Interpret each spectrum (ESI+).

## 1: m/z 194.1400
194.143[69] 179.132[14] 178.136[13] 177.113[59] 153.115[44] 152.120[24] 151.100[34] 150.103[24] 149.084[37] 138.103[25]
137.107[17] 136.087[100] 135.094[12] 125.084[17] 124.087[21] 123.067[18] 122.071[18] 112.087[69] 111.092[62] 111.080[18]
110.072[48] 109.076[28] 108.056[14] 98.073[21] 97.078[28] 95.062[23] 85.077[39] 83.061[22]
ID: Losses from the precursor: NH3 to 177.113. Ranked ion formulas (unconfirmed): C9H16N5+ 0.79. If right, neutral C9H15N5, [M+H]+. Under C9H16N5+: main product ions: 150.103 C8H12N3+, 138.103 C7H12N3+, 137.107 C8H13N2+, 136.087 C7H10N3+, 124.087 C6H10N3+, 123.067 C5H7N4+, 122.071 C6H8N3+, 112.087 C5H10N3+, 111.092 C6H11N2+, 110.072 C5H8N3+, 109.076 C6H9N2+, 108.056 C5H6N3+, 85.077 C4H9N2+, 83.061 C4H7N2+. Elutes at 10.5 min.

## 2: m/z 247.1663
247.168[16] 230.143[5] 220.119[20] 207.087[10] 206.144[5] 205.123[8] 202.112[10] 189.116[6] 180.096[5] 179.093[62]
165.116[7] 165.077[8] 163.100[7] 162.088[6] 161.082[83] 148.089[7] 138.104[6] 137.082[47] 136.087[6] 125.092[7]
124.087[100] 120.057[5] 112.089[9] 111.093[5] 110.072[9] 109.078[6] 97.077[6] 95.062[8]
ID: Ion formula probably C12H19N6+. This spectrum alone may not be enough to confirm it. Elutes at 10.5 min.
Annotated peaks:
110.072 C5H8N3+ loss of C7H11N3
124.087 C6H10N3+ loss of C6H9N3
136.087 C7H10N3+ loss of C5H9N3
137.082 C6H9N4+ loss of C6H10N2
161.082 C8H9N4+ loss of C4H10N2
247.168 C12H19N6+ (precursor)

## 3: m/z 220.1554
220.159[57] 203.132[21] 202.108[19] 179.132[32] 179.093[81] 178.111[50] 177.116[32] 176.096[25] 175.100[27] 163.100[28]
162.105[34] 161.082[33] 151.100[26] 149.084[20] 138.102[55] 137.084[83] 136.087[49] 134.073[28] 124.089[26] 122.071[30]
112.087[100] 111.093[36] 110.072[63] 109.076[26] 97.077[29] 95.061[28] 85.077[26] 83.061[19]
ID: Losses from the precursor: C3H9N to 161.082. Small ions: 138.102 C7H12N3+, 136.087 C7H10N3+, 122.071 C6H8N3+, 112.087 C5H10N3+, 110.072 C5H8N3+, 109.076 C6H9N2+, 95.061 C5H7N2+, 85.077 C4H9N2+, 83.061 C4H7N2+. Elutes at 10.4 min.

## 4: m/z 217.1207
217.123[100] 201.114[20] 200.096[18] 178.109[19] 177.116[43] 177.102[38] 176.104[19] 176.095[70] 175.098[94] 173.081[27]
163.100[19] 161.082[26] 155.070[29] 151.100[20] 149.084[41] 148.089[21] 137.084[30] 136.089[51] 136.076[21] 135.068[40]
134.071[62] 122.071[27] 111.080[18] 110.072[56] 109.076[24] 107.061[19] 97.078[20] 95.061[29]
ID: Losses from the precursor: NH3 to 200.096. Small ions: 134.071 C7H8N3+, 122.071 C6H8N3+, 110.072 C5H8N3+, 109.076 C6H9N2+, 95.061 C5H7N2+. Elutes at 10.5 min.

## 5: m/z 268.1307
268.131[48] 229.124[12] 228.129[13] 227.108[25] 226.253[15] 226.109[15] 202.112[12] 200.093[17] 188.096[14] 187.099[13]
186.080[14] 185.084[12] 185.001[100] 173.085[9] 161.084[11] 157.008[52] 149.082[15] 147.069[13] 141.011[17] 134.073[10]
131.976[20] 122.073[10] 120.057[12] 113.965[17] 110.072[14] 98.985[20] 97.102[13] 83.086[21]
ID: Probably not a sample metabolite as such: calcium adduct ion, CaC9H23N3O2Na+. Elutes at 10.5 min.

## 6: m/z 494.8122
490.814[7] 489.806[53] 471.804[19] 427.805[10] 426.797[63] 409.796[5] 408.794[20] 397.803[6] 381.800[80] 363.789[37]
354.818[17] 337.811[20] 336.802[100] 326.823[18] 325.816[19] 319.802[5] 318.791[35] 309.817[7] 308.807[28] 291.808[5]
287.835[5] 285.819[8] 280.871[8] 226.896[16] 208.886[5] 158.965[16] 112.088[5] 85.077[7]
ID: Reads as inorganic or metal-containing ion. Elutes at 10.5 min.

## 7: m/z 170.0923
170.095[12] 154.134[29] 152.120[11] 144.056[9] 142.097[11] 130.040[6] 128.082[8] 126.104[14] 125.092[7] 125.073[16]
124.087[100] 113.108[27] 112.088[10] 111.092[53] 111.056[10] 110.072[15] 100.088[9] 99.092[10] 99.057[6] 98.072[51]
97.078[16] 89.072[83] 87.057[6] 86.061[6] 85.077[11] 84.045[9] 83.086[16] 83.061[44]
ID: C7H12N3O2+; most likely C7H11N3O2 as [M+H]+. No structure assigned. Elutes at 10.5 min.
Annotated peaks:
83.061 C4H7N2+ loss of C3H5NO2
83.086 C6H11+ loss of CHN3O2
84.045 C4H6NO+ loss of C3H6N2O
98.072 C4H8N3+ loss of C3H4O2
99.092 C5H11N2+ loss of C2HNO2
110.072 C5H8N3+ loss of C2H4O2
111.056 C5H7N2O+ loss of C2H5NO
111.092 C6H11N2+ loss of CHNO2
124.087 C6H10N3+ loss of CH2O2
128.082 C5H10N3O+ loss of C2H2O
142.097 C6H12N3O+ loss of CO

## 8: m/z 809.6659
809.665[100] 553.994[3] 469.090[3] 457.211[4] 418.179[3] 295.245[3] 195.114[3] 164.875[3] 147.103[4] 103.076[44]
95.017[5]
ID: Small ions: 147.103 C7H15O3+, 103.076 C5H11O2+. Elutes at 10.4 min.

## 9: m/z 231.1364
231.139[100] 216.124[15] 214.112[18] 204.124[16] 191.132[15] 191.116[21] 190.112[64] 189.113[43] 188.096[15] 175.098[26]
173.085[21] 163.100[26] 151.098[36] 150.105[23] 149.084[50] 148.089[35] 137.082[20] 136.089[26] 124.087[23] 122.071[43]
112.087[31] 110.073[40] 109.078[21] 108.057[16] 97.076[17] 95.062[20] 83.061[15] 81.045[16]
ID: Losses from the precursor: NH3 to 214.112. Small ions: 124.087 C6H10N3+, 122.071 C6H8N3+, 112.087 C5H10N3+, 97.076 C5H9N2+, 83.061 C4H7N2+, 81.045 C4H5N2+. Elutes at 10.5 min.

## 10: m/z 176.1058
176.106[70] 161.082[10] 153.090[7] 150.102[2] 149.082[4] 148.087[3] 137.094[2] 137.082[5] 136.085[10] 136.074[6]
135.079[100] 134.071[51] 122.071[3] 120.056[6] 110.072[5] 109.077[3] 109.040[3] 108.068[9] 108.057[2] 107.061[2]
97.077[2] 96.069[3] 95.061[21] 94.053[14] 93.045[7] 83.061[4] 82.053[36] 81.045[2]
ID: Small ions: 134.071 C7H8N3+, 120.056 C6H6N3+. Elutes at 10.5 min.

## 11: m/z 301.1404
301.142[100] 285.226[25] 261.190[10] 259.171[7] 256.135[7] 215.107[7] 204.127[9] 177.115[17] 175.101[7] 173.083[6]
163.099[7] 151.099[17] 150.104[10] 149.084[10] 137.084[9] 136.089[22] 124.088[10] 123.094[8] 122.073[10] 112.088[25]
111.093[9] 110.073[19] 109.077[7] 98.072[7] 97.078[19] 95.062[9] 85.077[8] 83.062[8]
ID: Small ions: 109.077 C6H9N2+, 83.062 C4H7N2+. Elutes at 10.5 min.

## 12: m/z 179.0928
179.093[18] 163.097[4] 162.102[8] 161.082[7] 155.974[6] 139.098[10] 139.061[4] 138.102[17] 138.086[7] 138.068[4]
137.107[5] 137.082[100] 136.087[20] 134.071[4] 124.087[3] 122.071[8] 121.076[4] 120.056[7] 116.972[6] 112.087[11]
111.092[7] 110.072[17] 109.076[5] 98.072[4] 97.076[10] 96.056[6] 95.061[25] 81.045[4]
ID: C8H11N4O+; most likely C8H10N4O as [M+H]+. No structure assigned. Elutes at 10.4 min.
Annotated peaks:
95.061 C5H7N2+ loss of C3H4N2O
96.056 C4H6N3+ loss of C4H5NO
97.076 C5H9N2+ loss of C3H2N2O
109.076 C6H9N2+ loss of C2H2N2O
110.072 C5H8N3+ loss of C3H3NO
111.092 C6H11N2+ loss of C2N2O
112.087 C5H10N3+ loss of C3HNO
120.056 C6H6N3+ loss of C2H5NO
121.076 C7H9N2+ loss of CH2N2O
122.071 C6H8N3+ loss of C2H3NO
136.087 C7H10N3+ loss of HNCO
137.082 C6H9N4+ loss of C2H2O
139.061 C5H7N4O+ loss of C3H4
161.082 C8H9N4+ loss of H2O
179.093 C8H11N4O+ (precursor)

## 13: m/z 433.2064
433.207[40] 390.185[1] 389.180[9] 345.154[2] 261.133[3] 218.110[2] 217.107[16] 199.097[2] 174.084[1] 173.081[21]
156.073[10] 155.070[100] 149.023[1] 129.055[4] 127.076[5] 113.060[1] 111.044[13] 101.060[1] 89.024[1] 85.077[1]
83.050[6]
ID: [M+H]+ of C20H32O10; best candidate, uncertain: 1,4,7,14,17,20-hexaoxacyclohexacosane-8,13,21,26-tetrone, O=C1CCCCC(=O)OCCOCCOC(=O)CCCCC(=O)OCCOCCO1. Class: Carboxylic acids and derivatives. Elutes at 10.5 min.
Annotated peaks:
83.050 C5H7O+
111.044 C6H7O2+
127.076 C7H11O2+
155.070 C8H11O3+
173.081 C8H13O4+
217.107 C10H17O5+
389.180 C18H29O9+ loss of C2H4O
433.207 C20H33O10+ (precursor)
Possible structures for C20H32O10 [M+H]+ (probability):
1,4,7,14,17,20-hexaoxacyclohexacosane-8,13,21,26-tetrone, O=C1CCCCC(=O)OCCOCCOC(=O)CCCCC(=O)OCCOCCO1 67%
other 33%

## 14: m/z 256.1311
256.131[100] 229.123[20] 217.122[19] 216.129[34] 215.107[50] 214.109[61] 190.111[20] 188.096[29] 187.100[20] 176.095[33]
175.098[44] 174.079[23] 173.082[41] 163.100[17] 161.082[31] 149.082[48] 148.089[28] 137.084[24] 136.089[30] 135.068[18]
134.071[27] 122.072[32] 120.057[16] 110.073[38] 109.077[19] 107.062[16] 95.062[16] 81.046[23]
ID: Losses from the precursor: C6H10O4 to 110.073. Small ions: 134.071 C7H8N3+, 122.072 C6H8N3+. Elutes at 10.4 min.

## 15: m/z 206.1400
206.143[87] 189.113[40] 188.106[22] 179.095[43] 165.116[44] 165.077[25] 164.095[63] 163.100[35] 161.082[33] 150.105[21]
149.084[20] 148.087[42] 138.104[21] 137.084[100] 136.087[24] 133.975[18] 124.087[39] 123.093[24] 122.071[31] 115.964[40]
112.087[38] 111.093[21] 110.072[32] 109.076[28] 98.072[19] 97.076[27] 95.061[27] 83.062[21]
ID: Losses from the precursor: NH3 to 189.113, C2H7N to 161.082. Small ions: 148.087 C8H10N3+, 136.087 C7H10N3+, 124.087 C6H10N3+, 122.071 C6H8N3+, 112.087 C5H10N3+, 110.072 C5H8N3+, 109.076 C6H9N2+, 97.076 C5H9N2+, 95.061 C5H7N2+. Elutes at 10.5 min.

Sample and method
Organism: Homo sapiens
MS platform: Q Exactive
Study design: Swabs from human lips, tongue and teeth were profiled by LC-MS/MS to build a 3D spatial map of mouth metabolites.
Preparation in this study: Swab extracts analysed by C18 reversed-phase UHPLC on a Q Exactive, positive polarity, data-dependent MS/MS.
Material: mouth swab
Method: C18 RP-UHPLC, Q Exactive, positive mode
Title: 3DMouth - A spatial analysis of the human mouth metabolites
